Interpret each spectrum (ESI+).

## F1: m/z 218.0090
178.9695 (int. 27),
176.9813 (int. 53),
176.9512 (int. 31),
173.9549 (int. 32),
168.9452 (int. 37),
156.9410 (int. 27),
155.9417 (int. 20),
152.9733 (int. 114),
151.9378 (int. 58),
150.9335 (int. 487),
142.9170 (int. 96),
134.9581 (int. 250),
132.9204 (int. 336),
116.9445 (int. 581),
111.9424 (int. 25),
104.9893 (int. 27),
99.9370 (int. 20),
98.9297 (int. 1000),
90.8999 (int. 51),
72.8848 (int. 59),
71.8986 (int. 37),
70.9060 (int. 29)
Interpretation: Likely inorganic or metal-containing ion. RT 1.7 min.

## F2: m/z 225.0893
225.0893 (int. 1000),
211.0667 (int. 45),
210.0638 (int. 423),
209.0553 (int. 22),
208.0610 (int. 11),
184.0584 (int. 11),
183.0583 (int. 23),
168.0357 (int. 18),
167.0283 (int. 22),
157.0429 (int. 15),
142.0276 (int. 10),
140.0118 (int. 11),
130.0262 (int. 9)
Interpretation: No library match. No formula scored well. RT 3.0 min.

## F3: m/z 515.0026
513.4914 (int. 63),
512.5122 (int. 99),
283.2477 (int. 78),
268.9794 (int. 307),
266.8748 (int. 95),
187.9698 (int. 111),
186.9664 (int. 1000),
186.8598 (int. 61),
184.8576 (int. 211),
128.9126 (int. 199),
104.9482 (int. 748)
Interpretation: Likely inorganic or metal-containing ion. RT 5.9 min.

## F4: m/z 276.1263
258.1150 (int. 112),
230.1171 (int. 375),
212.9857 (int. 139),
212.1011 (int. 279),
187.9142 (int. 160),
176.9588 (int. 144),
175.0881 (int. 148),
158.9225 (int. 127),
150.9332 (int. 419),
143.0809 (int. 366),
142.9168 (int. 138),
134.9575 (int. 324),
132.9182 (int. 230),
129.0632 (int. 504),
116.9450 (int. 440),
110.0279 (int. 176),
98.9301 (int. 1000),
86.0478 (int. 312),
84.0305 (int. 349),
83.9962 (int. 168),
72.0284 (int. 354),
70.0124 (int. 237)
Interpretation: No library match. No formula scored well. Neutral losses: H2O to 258.1150. RT 0.4 min.

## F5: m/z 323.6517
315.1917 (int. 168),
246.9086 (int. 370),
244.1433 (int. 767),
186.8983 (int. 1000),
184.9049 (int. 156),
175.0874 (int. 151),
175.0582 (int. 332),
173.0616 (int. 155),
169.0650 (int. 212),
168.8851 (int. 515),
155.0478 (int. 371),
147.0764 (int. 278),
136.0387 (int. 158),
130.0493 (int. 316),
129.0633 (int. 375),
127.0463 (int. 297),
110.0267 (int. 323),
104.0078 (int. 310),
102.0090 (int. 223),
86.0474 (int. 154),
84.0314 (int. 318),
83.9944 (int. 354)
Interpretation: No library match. No formula scored well. RT 0.6 min.

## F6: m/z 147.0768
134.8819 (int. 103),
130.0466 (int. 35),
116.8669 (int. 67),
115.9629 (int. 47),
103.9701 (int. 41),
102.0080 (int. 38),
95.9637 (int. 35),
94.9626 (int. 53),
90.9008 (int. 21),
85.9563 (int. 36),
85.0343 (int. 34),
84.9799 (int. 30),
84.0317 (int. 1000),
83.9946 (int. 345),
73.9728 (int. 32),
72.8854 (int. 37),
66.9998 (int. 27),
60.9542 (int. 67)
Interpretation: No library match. Candidate ion formulas, none certain: C5H11N2O3+, score 0.09. RT 0.3 min.

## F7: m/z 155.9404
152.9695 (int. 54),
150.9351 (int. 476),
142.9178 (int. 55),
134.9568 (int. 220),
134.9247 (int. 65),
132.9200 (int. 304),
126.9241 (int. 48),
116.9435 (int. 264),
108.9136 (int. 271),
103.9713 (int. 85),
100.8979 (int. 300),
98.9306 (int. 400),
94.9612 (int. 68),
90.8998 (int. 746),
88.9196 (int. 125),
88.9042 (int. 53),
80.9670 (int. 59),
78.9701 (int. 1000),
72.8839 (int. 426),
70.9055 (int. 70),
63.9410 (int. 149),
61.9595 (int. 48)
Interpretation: Likely inorganic or metal-containing ion. RT 2.1 min.

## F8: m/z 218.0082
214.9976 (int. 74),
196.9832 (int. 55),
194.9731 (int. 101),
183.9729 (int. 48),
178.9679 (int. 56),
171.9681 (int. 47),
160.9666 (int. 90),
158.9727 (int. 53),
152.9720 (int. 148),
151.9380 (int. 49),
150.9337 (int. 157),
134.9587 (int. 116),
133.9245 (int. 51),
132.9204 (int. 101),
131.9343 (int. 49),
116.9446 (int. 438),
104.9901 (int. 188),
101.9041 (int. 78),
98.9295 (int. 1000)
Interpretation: Likely inorganic or metal-containing ion. RT 3.9 min.

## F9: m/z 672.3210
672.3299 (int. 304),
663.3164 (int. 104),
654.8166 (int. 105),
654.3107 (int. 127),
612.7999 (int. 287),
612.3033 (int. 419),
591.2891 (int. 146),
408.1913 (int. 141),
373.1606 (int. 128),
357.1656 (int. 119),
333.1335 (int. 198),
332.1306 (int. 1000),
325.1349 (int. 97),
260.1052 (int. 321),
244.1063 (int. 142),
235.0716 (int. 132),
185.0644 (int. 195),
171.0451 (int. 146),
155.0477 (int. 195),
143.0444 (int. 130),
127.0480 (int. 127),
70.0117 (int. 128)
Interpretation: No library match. No formula scored well. Neutral losses: H2O to 654.3107. RT 2.4 min.

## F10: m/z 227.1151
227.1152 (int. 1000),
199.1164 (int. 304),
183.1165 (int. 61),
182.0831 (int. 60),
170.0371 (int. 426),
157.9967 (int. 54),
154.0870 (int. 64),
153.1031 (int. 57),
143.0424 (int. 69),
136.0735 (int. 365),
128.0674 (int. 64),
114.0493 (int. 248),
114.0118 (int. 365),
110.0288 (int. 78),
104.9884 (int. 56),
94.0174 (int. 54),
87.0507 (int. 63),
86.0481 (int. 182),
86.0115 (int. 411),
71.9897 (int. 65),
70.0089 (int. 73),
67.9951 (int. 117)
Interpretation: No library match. No formula scored well. RT 2.2 min.

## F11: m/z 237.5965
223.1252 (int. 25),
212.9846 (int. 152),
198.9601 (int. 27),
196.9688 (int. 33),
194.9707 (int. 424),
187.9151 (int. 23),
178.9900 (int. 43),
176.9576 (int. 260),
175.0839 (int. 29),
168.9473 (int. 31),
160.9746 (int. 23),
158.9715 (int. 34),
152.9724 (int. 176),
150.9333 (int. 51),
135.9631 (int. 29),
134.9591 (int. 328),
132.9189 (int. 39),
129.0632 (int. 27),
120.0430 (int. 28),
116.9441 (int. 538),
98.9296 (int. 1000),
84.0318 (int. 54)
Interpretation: Likely inorganic or metal-containing ion. RT 1.0 min.

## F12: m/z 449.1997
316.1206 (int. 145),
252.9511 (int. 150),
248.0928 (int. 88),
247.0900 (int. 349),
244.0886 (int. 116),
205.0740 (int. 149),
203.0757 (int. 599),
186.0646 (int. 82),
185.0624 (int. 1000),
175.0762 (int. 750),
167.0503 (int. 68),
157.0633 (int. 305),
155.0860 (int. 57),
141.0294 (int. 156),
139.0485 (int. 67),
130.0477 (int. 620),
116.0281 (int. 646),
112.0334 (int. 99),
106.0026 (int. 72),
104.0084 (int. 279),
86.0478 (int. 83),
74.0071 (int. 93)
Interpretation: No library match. No formula scored well. RT 2.0 min.

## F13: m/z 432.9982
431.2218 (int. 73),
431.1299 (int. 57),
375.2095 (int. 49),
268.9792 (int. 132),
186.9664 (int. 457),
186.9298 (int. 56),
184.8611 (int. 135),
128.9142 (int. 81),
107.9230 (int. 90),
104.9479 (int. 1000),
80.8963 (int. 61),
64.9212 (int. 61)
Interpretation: Likely inorganic or metal-containing ion. RT 5.8 min.

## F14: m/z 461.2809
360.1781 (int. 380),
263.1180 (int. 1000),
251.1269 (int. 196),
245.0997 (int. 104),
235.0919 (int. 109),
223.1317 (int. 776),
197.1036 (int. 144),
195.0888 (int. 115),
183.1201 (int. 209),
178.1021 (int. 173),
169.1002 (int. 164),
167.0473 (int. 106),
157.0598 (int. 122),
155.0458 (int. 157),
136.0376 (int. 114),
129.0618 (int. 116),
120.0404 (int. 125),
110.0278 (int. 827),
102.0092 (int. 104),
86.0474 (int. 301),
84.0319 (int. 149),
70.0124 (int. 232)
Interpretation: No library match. No formula scored well. RT 2.9 min.

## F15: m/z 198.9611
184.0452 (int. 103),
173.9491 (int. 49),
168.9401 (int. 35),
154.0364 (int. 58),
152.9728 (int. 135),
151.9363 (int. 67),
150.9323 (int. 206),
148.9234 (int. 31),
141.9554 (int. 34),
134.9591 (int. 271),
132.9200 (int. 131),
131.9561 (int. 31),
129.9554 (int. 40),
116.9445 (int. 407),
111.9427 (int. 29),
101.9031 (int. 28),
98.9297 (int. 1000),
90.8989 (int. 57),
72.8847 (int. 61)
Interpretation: Likely inorganic or metal-containing ion. RT 4.4 min.

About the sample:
Species: Akkermansia muciniphila
Instrument: impact HD
Preparation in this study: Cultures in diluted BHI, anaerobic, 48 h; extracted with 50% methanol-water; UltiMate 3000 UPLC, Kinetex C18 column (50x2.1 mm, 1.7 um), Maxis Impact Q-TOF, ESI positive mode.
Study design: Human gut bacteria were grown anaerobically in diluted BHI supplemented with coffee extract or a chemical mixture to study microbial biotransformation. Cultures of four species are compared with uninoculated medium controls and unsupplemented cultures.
Time: 48 h
Treatment: chemical mixture
Medium: diluted BHI
Extract: 50% methanol-water
Strain: ATCC BAA-835
Setting: anaerobic
Dataset: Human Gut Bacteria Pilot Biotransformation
